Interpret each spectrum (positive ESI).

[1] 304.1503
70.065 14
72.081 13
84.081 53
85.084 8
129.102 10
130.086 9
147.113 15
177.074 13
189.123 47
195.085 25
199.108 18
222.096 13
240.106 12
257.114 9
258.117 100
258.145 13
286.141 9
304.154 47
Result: Ion formula probably C12H22N3O6+. Class: Carboxylic acids and derivatives. Estimated probability 0.87. The spectrum may be mixed. RT = 85 s CE 30.
Peaks: m/z 70.065 C4H8N+; m/z 72.081 C4H10N+; m/z 84.081 C5H10N+; m/z 129.102 C6H13N2O+ (loss of C6H9NO5); m/z 130.086 C6H12NO2+ (loss of C6H10N2O4); m/z 147.113 C6H15N2O2+ (loss of C6H7NO4); m/z 189.123 C8H17N2O3+ (loss of C4H5NO3); m/z 199.108 C9H15N2O3+ (loss of C3H7NO3); m/z 257.114 C11H17N2O5+ (loss of CH5NO); m/z 258.145 C11H20N3O4+ (loss of CH2O2); m/z 286.141 C12H20N3O5+ (loss of H2O)

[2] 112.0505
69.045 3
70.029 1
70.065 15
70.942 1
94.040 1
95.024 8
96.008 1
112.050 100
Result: Likely formula C4H5N3O ([M+H]+, ion C4H6N3O+). RT = 78 s CE 30.

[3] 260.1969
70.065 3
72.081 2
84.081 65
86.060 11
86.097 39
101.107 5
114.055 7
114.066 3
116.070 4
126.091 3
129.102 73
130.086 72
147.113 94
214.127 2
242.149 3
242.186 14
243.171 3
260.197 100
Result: Likely formula C12H25N3O3 ([M+H]+, ion C12H26N3O3+). Class: Carboxylic acids and derivatives. Estimated probability 0.99. The spectrum may be mixed. RT = 79 s CE 30.
Peaks: m/z 84.081 C5H10N+ (loss of C7H16N2O3); m/z 86.060 C4H8NO+ (loss of C8H18N2O2); m/z 86.097 C5H12N+ (loss of C7H14N2O3); m/z 101.107 C5H13N2+ (loss of C7H13NO3); m/z 114.055 C5H8NO2+ (loss of C7H18N2O); m/z 116.070 C5H10NO2+ (loss of C7H16N2O); m/z 129.102 C6H13N2O+ (loss of C6H13NO2); m/z 130.086 C6H12NO2+ (loss of C6H14N2O); m/z 147.113 C6H15N2O2+ (loss of C6H11NO); m/z 242.186 C12H24N3O2+ (loss of H2O); m/z 260.197 C12H26N3O3+ (precursor)
Ranked candidates for C12H25N3O3 [M+H]+: 0.20 isoleucyl-lysine, CCC(C)C(N)C(=O)NC(CCCCN)C(=O)O; 0.12 leucyllysine, CC(C)CC(N)C(=O)NC(CCCCN)C(=O)O; 0.68 not listed

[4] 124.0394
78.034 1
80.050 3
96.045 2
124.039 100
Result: [M+H]+ of C6H5NO2, probably nicotinic acid, O=C(O)c1cccnc1. Class: Pyridines and derivatives. Estimated probability 0.88. RT = 74 s CE 30.
Peaks: m/z 78.034 C5H4N+ (loss of CH2O2); m/z 80.050 C5H6N+ (loss of CO2); m/z 96.045 C5H6NO+ (loss of CO); m/z 124.039 C6H6NO2+ (precursor)
Ranked candidates for C6H5NO2 [M+H]+: 0.88 nicotinic acid, O=C(O)c1cccnc1; 0.12 not listed

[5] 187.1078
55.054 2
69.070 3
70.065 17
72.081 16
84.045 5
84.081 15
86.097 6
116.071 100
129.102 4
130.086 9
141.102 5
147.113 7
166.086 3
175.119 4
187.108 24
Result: [M+H]+ of C8H14N2O3; probably Alanyl-proline, CC(N)C(=O)N1CCCC1C(=O)O or a near isomer. Class: Carboxylic acids and derivatives. Estimated probability 0.75. RT = 85 s CE 30.
Peaks: m/z 70.065 C4H8N+ (loss of C4H7NO3); m/z 72.081 C4H10N+ (loss of C4H5NO3); m/z 84.045 C4H6NO+ (loss of C4H9NO2); m/z 84.081 C5H10N+ (loss of C3H5NO3); m/z 86.097 C5H12N+ (loss of C3H3NO3); m/z 116.071 C5H10NO2+ (loss of C3H5NO); m/z 130.086 C6H12NO2+ (loss of C2H3NO); m/z 141.102 C7H13N2O+ (loss of CH2O2); m/z 187.108 C8H15N2O3+ (precursor)
Ranked candidates for C8H14N2O3 [M+H]+: 0.75 Alanyl-proline, CC(N)C(=O)N1CCCC1C(=O)O; 0.25 not listed

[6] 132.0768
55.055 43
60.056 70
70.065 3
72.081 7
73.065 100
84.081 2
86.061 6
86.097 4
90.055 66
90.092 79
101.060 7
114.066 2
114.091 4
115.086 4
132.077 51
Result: Likely formula C4H9N3O2 ([M+H]+, ion C4H10N3O2+). The spectrum may be mixed. RT = 74 s CE 30.

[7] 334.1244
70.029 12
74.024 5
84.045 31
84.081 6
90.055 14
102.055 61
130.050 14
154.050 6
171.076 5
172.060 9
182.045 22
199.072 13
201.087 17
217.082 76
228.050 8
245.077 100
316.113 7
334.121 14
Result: Tentatively Asp-Glu-Ala, CC(NC(=O)C(CCC(=O)O)NC(=O)C(N)CC(=O)O)C(=O)O or a related isomer (C12H19N3O8, [M+H]+). Estimated probability 0.51. RT = 83 s CE 30.
Peaks: m/z 70.029 C3H4NO+; m/z 74.024 C2H4NO2+; m/z 84.045 C4H6NO+; m/z 84.081 C5H10N+; m/z 90.055 C3H8NO2+; m/z 102.055 C4H8NO2+; m/z 130.050 C5H8NO3+; m/z 154.050 C7H8NO3+ (loss of C5H12N2O5); m/z 171.076 C7H11N2O3+ (loss of C5H9NO5); m/z 172.060 C7H10NO4+ (loss of C5H10N2O4); m/z 182.045 C8H8NO4+ (loss of C4H12N2O4); m/z 199.072 C8H11N2O4+ (loss of C4H9NO4); m/z 201.087 C8H13N2O4+ (loss of C4H7NO4); m/z 217.082 C8H13N2O5+ (loss of C4H7NO3); m/z 228.050 C9H10NO6+ (loss of C3H10N2O2); m/z 245.077 C9H13N2O6+ (loss of C3H7NO2); m/z 316.113 C12H18N3O7+ (loss of H2O); m/z 334.121 C12H20N3O8+ (precursor)

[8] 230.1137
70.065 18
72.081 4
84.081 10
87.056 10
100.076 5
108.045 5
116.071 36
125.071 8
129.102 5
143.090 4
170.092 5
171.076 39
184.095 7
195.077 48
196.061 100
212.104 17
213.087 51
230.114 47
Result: Composition C9H16N3O4+; not identified further. Class: Carboxylic acids and derivatives. Estimated probability 1.00. RT = 81 s CE 30.
Peaks: m/z 70.065 C4H8N+ (loss of C5H8N2O4); m/z 72.081 C4H10N+ (loss of C5H6N2O4); m/z 84.081 C5H10N+ (loss of C4H6N2O4); m/z 87.056 C3H7N2O+ (loss of C6H9NO3); m/z 100.076 C5H10NO+ (loss of C4H6N2O3); m/z 108.045 C6H6NO+ (loss of C3H10N2O3); m/z 116.071 C5H10NO2+ (loss of C4H6N2O2); m/z 125.071 C6H9N2O+ (loss of C3H7NO3); m/z 129.102 C6H13N2O+ (loss of C3H3NO3); m/z 170.092 C7H12N3O2+ (loss of C2H4O2); m/z 171.076 C7H11N2O3+ (loss of C2H5NO); m/z 195.077 C9H11N2O3+ (loss of H2O + NH3); m/z 212.104 C9H14N3O3+ (loss of H2O); m/z 213.087 C9H13N2O4+ (loss of NH3); m/z 230.114 C9H16N3O4+ (precursor)

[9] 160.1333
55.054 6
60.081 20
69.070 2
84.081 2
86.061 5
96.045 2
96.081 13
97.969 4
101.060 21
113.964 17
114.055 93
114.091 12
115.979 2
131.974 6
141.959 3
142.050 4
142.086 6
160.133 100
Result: Composition C8H18NO2+; not identified further. The spectrum may be mixed. RT = 81 s CE 30.

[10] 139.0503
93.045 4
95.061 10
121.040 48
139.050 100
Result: [M+H]+ of C6H6N2O2, probably Urocanic acid, O=C(O)C=Cc1cnc[nH]1. Class: Azoles. Estimated probability 0.81. RT = 79 s CE 30.
Peaks: m/z 93.045 C5H5N2+ (loss of CH2O2); m/z 95.061 C5H7N2+ (loss of CO2); m/z 121.040 C6H5N2O+ (loss of H2O); m/z 139.050 C6H7N2O2+ (precursor)
Ranked candidates for C6H6N2O2 [M+H]+: 0.81 Urocanic acid, O=C(O)C=Cc1cnc[nH]1; 0.19 not listed

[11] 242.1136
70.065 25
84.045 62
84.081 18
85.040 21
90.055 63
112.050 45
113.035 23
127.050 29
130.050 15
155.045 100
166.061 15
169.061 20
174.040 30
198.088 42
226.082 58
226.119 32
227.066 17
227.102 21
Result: Likely formula C10H15N3O4 ([M+H]+, ion C10H16N3O4+). Estimated probability 0.79. The spectrum may be mixed. RT = 77 s CE 30.
Peaks: m/z 70.065 C4H8N+ (loss of C6H8N2O4); m/z 84.045 C4H6NO+ (loss of C6H10N2O3); m/z 84.081 C5H10N+ (loss of C5H6N2O4); m/z 85.040 C3H5N2O+ (loss of C7H11NO3); m/z 90.055 C3H8NO2+ (loss of C7H8N2O2); m/z 112.050 C4H6N3O+ (loss of C6H10O3); m/z 113.035 C4H5N2O2+ (loss of C6H11NO2); m/z 127.050 C5H7N2O2+ (loss of C5H9NO2); m/z 130.050 C5H8NO3+ (loss of C5H8N2O); m/z 155.045 C6H7N2O3+ (loss of C4H9NO); m/z 166.061 C7H8N3O2+ (loss of C3H8O2); m/z 169.061 C7H9N2O3+ (loss of C3H7NO); m/z 198.088 C8H12N3O3+ (loss of C2H4O); m/z 226.082 C9H12N3O4+ (loss of CH4)

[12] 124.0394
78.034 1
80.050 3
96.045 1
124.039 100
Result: [M+H]+ of C6H5NO2, probably nicotinic acid, O=C(O)c1cccnc1. Class: Pyridines and derivatives. Estimated probability 0.88. RT = 79 s CE 30.
Peaks: m/z 78.034 C5H4N+ (loss of CH2O2); m/z 80.050 C5H6N+ (loss of CO2); m/z 96.045 C5H6NO+ (loss of CO); m/z 124.039 C6H6NO2+ (precursor)
Ranked candidates for C6H5NO2 [M+H]+: 0.88 nicotinic acid, O=C(O)c1cccnc1; 0.12 not listed

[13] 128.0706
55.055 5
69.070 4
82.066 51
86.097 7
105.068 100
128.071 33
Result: Likely formula C6H9NO2 ([M+H]+, ion C6H10NO2+). Much of the strong signal is not assigned to this ion. RT = 83 s CE 30.

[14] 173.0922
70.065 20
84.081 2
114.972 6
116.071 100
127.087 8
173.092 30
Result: [M+H]+ of C7H12N2O3; probably Glycyl-L-proline, NCC(=O)N1CCCC1C(=O)O or a near isomer. Class: Carboxylic acids and derivatives. Estimated probability 0.90. RT = 80 s CE 30.
Peaks: m/z 70.065 C4H8N+ (loss of C3H5NO3); m/z 116.071 C5H10NO2+ (loss of C2H3NO); m/z 127.087 C6H11N2O+ (loss of CH2O2); m/z 173.092 C7H13N2O3+ (precursor)
Ranked candidates for C7H12N2O3 [M+H]+: 0.90 Glycyl-L-proline, NCC(=O)N1CCCC1C(=O)O; 0.10 not listed

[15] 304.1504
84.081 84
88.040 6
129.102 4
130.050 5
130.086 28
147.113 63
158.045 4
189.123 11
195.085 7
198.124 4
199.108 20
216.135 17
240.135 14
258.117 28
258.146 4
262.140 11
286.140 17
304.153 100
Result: Precursor loses H2O to 286.140, C2H2O to 262.140, CH2O2 + H2O to 240.135. Small ions: 147.113 C6H15N2O2+, 130.086 C6H12NO2+, 130.050 C5H8NO3+, 88.040 C3H6NO2+, 84.081 C5H10N+. Often a marker: 84.081 (lysine or pipecolate immonium); isomers are possible. RT = 80 s CE 30.

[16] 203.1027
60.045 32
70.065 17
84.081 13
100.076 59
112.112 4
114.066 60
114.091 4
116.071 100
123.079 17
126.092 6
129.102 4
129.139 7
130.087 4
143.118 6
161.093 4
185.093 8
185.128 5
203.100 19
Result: [M+H]+ of C8H14N2O4; probably Ser-Pro, NC(CO)C(=O)N1CCCC1C(=O)O or a near isomer. Class: Carboxylic acids and derivatives. Estimated probability 0.72. The spectrum may be mixed. RT = 82 s CE 30.
Peaks: m/z 60.045 C2H6NO+ (loss of C6H9NO3); m/z 70.065 C4H8N+ (loss of C4H7NO4); m/z 84.081 C5H10N+ (loss of C3H5NO4); m/z 100.076 C5H10NO+ (loss of C3H5NO3); m/z 114.091 C6H12NO+ (loss of C2H3NO3); m/z 116.071 C5H10NO2+ (loss of C3H5NO2); m/z 126.092 C7H12NO+ (loss of CH3NO3); m/z 185.093 C8H13N2O3+ (loss of H2O)
Ranked candidates for C8H14N2O4 [M+H]+: 0.72 Ser-Pro, NC(CO)C(=O)N1CCCC1C(=O)O; 0.28 not listed

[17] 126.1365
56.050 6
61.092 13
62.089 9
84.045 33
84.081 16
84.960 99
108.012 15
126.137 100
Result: Unknown. RT = 77 s CE 30.

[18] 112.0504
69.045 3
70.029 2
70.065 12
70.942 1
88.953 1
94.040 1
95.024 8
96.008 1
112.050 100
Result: Likely formula C4H5N3O ([M+H]+, ion C4H6N3O+). Class: Diazines. Estimated probability 0.98. RT = 72 s CE 30.
Peaks: m/z 69.045 C3H5N2+ (loss of HNCO); m/z 70.029 C3H4NO+ (loss of CH2N2); m/z 94.040 C4H4N3+ (loss of H2O); m/z 95.024 C4H3N2O+ (loss of NH3); m/z 112.050 C4H6N3O+ (precursor)
Ranked candidates for C4H5N3O [M+H]+: 0.19 Cytosine, N=c1ccnc(O)[nH]1; 0.13 Isocytosine, Nc1nc(=O)cc[nH]1; 0.05 1,3-dihydro-1,3,5-triazepin-2-one, O=C1NC=CN=CN1; 0.63 not listed

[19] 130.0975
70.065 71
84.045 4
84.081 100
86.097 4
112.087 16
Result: Composition C5H12N3O+; not identified further. The spectrum may be mixed. RT = 81 s CE 30.

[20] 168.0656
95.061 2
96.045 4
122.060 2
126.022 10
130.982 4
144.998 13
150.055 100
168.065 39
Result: Likely formula C8H9NO3 ([M+H]+, ion C8H10NO3+). Estimated probability 0.85. RT = 73 s CE 30.
Peaks: m/z 96.045 C5H6NO+ (loss of C3H4O2); m/z 150.055 C8H8NO2+ (loss of H2O); m/z 168.065 C8H10NO3+ (precursor)

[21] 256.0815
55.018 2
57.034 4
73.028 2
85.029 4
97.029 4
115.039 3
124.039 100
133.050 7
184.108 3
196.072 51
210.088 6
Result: [M]+ of C11H14NO6, probably ribosylnicotinic acid, O=C([O-])c1ccc[n+](C2OC(CO)C(O)C2O)c1. Class: Organooxygen compounds. Estimated probability 0.80. The spectrum may be mixed. RT = 73 s CE 30.
Peaks: m/z 57.034 C3H5O+ (loss of C8H9NO5); m/z 124.039 C6H6NO2+ (*[n+]1cccc(C(=O)[O-])c1); m/z 133.050 C5H9O4+ (*C1OC(CO)C(O)C1O)
Ranked candidates for C11H13NO6 [M]+: 0.80 ribosylnicotinic acid, O=C([O-])c1ccc[n+](C2OC(CO)C(O)C2O)c1; 0.20 not listed

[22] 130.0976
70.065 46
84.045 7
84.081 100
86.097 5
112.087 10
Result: Composition C5H12N3O+; not identified further. The spectrum may be mixed. RT = 77 s CE 30.

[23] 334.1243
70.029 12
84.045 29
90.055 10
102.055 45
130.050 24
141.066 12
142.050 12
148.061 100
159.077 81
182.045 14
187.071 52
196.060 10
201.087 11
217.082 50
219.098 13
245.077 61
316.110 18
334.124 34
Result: Tentatively Asp-Glu-Ala, CC(NC(=O)C(CCC(=O)O)NC(=O)C(N)CC(=O)O)C(=O)O or a related isomer (C12H19N3O8, [M+H]+). Estimated probability 0.51. RT = 75 s CE 30.
Peaks: m/z 70.029 C3H4NO+; m/z 84.045 C4H6NO+; m/z 90.055 C3H8NO2+; m/z 102.055 C4H8NO2+; m/z 130.050 C5H8NO3+; m/z 141.066 C6H9N2O2+ (loss of C6H11NO6); m/z 142.050 C6H8NO3+ (loss of C6H12N2O5); m/z 148.061 C5H10NO4+ (loss of C7H10N2O4); m/z 159.077 C6H11N2O3+ (loss of C6H9NO5); m/z 182.045 C8H8NO4+ (loss of C4H12N2O4); m/z 187.071 C7H11N2O4+ (loss of C5H9NO4); m/z 196.060 C9H10NO4+ (loss of C3H10N2O4); m/z 201.087 C8H13N2O4+ (loss of C4H7NO4); m/z 217.082 C8H13N2O5+ (loss of C4H7NO3); m/z 219.098 C8H15N2O5+ (loss of C4H5NO3); m/z 245.077 C9H13N2O6+ (loss of C3H7NO2); m/z 334.124 C12H20N3O8+ (precursor)

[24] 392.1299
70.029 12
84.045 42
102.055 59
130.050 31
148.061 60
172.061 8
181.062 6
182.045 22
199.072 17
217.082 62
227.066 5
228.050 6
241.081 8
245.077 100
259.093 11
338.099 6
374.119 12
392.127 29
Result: Tentatively Asp-Glu-Glu, NC(CC(=O)O)C(=O)NC(CCC(=O)O)C(=O)NC(CCC(=O)O)C(=O)O or a related isomer (C14H21N3O10, [M+H]+). Estimated probability 0.51. RT = 79 s CE 30.
Peaks: m/z 70.029 C3H4NO+; m/z 84.045 C4H6NO+; m/z 102.055 C4H8NO2+; m/z 130.050 C5H8NO3+; m/z 148.061 C5H10NO4+; m/z 172.061 C7H10NO4+; m/z 181.062 C8H9N2O3+; m/z 182.045 C8H8NO4+; m/z 199.072 C8H11N2O4+ (loss of C6H11NO6); m/z 217.082 C8H13N2O5+ (loss of C6H9NO5); m/z 227.066 C9H11N2O5+ (loss of C5H11NO5); m/z 228.050 C9H10NO6+ (loss of C5H12N2O4); m/z 241.081 C10H13N2O5+ (loss of C4H9NO5); m/z 245.077 C9H13N2O6+ (loss of C5H9NO4); m/z 259.093 C10H15N2O6+ (loss of C4H7NO4); m/z 338.099 C14H16N3O7+ (loss of 3 H2O); m/z 374.119 C14H20N3O9+ (loss of H2O); m/z 392.127 C14H22N3O10+ (precursor)
Ranked candidates for C14H21N3O10 [M+H]+: 0.29 Asp-Glu-Glu, NC(CC(=O)O)C(=O)NC(CCC(=O)O)C(=O)NC(CCC(=O)O)C(=O)O; 0.71 not listed

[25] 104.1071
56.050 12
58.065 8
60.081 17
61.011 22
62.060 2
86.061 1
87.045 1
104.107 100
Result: Composition C5H14NO+; not identified further. Class: Organonitrogen compounds. Estimated probability 0.98. RT = 78 s CE 30.
Peaks: m/z 56.050 C3H6N+ (loss of C2H8O); m/z 58.065 C3H8N+ (loss of C2H6O); m/z 60.081 C3H10N+ (loss of C2H4O); m/z 62.060 C2H8NO+ (loss of C3H6); m/z 104.107 C5H14NO+ (precursor)

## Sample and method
MS platform: Thermo Q Exactive Orbitrap
Preparation in this study: Intestinal contents lysed in acetonitrile/methanol/ammonium bicarbonate, proteins precipitated with methanol, dried and reconstituted; RPLC positive mode on Hypersil Gold C18, Q Exactive HF Orbitrap, 30 min gradient.
Sample: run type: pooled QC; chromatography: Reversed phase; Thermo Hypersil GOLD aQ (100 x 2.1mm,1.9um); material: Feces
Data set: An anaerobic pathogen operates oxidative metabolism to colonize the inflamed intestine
